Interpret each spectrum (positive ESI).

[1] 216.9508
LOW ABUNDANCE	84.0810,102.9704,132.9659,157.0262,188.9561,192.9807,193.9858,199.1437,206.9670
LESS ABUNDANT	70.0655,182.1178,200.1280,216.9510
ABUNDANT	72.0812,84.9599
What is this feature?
Reads as inorganic or metal-containing ion. A better scan would help confirm this. Confidence 0.78. Observed at 13 s.

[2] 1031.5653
LOW ABUNDANCE	98.0604 [C5H8NO+],112.0870 [C5H10N3+],186.1245 [C8H16N3O2+],195.1137 [C10H15N2O2+],212.1397 [C10H18N3O2+],245.1139,252.1339 [C12H18N3O3+],283.1761,306.1917
LESS ABUNDANT	129.1026 [C6H13N2O+]
ABUNDANT	70.0655 [C4H8N+],127.0867 [C6H11N2O+],155.0818 [C7H11N2O2+]
Which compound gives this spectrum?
Ion formula probably C46H75N14O13+. Confidence 0.69. Observed at 29 s.

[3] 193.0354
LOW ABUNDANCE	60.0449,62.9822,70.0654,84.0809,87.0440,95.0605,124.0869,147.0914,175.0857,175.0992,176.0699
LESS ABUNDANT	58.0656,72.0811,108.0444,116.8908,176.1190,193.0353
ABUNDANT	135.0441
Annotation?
Small ions: 87.0440 C4H7O2+. No formula scored well. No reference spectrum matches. Observed at 15 s.

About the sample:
Sample origin: Homo sapiens
Mass spectrometer: Q Exactive
Sample: time: 16:00 h; material: saliva; extract: 80% methanol
Title: SEED - Saliva Dataset
Keywords: saliva, human, SEED
